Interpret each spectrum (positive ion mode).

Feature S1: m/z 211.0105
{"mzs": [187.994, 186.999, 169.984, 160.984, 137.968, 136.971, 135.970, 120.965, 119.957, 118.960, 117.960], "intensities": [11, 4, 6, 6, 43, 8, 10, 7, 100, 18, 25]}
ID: Likely inorganic or metal-containing ion. tR 11.8 min.

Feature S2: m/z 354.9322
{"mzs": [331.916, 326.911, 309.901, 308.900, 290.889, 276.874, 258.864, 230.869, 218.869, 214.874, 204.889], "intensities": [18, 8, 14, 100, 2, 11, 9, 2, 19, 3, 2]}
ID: Likely inorganic or metal-containing ion. tR 11.8 min.

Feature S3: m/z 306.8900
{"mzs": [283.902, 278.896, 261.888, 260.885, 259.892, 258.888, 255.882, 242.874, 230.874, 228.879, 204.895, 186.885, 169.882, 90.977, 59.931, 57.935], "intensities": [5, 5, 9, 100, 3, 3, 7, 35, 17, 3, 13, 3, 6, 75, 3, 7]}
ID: Likely inorganic or metal-containing ion. tR 11.8 min.

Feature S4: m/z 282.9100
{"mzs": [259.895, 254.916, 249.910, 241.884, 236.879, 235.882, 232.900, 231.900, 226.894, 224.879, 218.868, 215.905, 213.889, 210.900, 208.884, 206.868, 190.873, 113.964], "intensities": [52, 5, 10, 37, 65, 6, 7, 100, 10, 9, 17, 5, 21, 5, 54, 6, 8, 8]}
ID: Likely inorganic or metal-containing ion. tR 11.9 min.

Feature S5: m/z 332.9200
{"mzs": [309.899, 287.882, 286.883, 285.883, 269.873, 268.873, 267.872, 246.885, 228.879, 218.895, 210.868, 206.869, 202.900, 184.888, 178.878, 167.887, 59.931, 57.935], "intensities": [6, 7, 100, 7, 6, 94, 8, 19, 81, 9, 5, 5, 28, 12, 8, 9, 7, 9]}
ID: Likely inorganic or metal-containing ion. tR 11.8 min.

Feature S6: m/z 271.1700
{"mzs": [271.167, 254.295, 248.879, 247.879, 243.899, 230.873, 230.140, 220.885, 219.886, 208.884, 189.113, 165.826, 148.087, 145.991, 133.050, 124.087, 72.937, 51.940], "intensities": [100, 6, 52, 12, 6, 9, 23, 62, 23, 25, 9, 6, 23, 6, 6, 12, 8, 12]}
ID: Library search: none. Formula: undetermined. By mass alone: 124.087 C6H10N3+. tR 11.8 min.

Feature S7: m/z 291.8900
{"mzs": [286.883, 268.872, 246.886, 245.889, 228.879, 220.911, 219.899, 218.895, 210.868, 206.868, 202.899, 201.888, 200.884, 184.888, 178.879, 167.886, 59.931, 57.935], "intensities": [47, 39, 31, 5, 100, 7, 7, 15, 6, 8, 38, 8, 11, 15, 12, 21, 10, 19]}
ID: Likely inorganic or metal-containing ion. tR 11.8 min.

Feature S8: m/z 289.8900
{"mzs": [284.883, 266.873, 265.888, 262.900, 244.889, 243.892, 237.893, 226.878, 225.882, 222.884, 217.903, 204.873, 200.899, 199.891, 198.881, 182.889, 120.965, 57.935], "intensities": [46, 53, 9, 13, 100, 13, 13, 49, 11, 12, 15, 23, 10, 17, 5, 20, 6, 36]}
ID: Likely inorganic or metal-containing ion. tR 11.9 min.

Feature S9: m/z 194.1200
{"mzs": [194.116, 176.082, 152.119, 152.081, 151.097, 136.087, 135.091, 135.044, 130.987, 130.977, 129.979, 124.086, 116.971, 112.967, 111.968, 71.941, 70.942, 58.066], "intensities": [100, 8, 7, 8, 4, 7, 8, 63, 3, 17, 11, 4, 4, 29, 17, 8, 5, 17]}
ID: Ion C11H16NO2+, likely [M+H]+ of C11H15NO2; structure open. tR 11.8 min.

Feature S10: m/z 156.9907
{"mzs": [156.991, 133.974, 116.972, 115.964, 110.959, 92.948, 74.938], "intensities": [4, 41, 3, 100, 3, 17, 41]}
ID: Likely inorganic or metal-containing ion. tR 11.8 min.

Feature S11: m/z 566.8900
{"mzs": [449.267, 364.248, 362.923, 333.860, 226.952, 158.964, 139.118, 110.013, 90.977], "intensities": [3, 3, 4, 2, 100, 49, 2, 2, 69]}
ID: Likely inorganic or metal-containing ion. tR 11.8 min.

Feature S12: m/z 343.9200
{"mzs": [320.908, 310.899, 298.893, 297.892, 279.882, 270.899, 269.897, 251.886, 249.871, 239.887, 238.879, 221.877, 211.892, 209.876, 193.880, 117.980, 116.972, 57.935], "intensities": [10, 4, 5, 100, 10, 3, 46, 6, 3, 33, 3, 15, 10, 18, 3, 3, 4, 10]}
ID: Likely inorganic or metal-containing ion. tR 11.9 min.

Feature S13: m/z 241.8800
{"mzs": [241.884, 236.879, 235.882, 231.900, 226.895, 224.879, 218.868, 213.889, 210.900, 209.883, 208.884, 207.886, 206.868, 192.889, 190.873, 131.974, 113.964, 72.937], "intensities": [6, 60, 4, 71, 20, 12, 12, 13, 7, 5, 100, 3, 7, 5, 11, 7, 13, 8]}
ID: Likely inorganic or metal-containing ion. tR 11.9 min.

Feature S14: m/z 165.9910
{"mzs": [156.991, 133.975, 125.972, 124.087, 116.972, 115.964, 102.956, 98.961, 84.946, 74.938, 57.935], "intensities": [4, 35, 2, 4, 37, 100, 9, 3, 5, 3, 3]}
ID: Likely inorganic or metal-containing ion. tR 11.8 min.

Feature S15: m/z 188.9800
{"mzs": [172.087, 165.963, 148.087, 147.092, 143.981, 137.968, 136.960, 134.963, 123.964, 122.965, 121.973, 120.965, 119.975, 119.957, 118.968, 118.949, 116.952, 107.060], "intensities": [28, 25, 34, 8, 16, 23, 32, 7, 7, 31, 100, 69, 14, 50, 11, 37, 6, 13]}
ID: Likely inorganic or metal-containing ion. tR 11.8 min.

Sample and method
Species: Mus musculus
Acquired on: Q Exactive
Material: duodenum
Method: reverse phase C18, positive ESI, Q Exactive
Extract: methanol-water (1:1)
Study: ABX 3D Mouse Plates 1-16
Tags: 3DMouse
